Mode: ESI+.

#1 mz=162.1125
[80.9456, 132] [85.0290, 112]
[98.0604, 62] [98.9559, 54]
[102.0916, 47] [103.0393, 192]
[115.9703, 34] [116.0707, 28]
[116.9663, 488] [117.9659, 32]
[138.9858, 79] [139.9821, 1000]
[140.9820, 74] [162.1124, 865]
Ion formula C7H16NO3+; adduct and structure open. Some main peaks are unassigned, so the spectrum may be mixed. Retention 0.9 min.

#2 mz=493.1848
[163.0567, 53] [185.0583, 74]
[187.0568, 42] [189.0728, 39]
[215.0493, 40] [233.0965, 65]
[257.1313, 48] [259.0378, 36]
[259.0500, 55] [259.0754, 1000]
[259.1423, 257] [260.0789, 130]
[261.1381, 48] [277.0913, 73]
Unknown. Retention 2.0 min.

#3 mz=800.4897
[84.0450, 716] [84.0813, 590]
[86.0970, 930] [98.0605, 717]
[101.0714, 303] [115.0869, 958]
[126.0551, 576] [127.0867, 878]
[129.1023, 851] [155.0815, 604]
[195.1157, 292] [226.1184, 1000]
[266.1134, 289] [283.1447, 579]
By mass alone: 115.0869 C5H11N2O+, 101.0714 C4H9N2O+, 86.0970 C5H12N+, 84.0813 C5H10N+, 84.0450 C4H6NO+. Retention 2.4 min.

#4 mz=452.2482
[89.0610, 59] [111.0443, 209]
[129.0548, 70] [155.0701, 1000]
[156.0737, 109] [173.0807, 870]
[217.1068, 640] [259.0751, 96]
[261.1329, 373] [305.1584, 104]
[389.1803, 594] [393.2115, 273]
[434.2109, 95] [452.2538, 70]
Ion C20H38NO10+, likely [M+NH4]+ of C20H34O10; structure open. Retention 3.2 min.
Assigned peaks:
452.2538: precursor
393.2115: C18H33O9+ (C2H5NO lost)
389.1803: C18H29O9+ (C2H9NO lost)
305.1584: C14H25O7+ (C6H13NO3 lost)
261.1329: C12H21O6+ (C8H17NO4 lost)
129.0548: C6H9O3+
111.0443: C6H7O2+
89.0610: C4H9O2+

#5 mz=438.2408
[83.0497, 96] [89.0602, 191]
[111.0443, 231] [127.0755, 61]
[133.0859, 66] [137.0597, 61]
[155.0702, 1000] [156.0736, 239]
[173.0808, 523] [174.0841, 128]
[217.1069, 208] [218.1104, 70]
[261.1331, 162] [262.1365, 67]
Ion C20H37O10+, likely [M+H]+ of C20H36O10; structure open. The selected precursor is its M+1 isotope peak. Retention 3.3 min.

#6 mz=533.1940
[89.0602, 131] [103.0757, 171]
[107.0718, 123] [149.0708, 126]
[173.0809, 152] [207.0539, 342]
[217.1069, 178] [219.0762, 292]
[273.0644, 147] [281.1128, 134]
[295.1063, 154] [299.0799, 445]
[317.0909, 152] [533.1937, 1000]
By mass alone: 89.0602 C4H9O2+. Retention 3.4 min.

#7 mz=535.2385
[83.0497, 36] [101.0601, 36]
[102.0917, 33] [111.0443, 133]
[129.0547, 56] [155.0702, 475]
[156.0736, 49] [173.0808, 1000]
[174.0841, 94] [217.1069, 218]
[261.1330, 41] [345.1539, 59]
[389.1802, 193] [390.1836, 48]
Ion C24H39O13+, likely [M+H]+ of C24H38O13; structure open. Likely class: Carboxylic acids and derivatives. Retention 4.1 min.
Chance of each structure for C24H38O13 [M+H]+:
O=C(O)CCCCC(=O)OCCOCCOC(=O)CCCCC(=O)OCCOC(=O)CCCCC(=O)O (in silico) 0.10
something else 0.90
Assigned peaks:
389.1802: C18H29O9+ (C6H10O4 lost)
345.1539: C16H25O8+ (C8H14O5 lost)
261.1330: C12H21O6+
129.0547: C6H9O3+
111.0443: C6H7O2+

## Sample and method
Source: Homo sapiens
MS platform: Q Exactive
Study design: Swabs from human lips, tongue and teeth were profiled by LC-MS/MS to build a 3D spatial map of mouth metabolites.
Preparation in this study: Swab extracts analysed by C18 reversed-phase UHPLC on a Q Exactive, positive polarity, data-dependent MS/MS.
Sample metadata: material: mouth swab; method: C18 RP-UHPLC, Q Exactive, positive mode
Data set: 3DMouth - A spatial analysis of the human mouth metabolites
Keywords: Human, Swab, Mouth, Teeth
Accession: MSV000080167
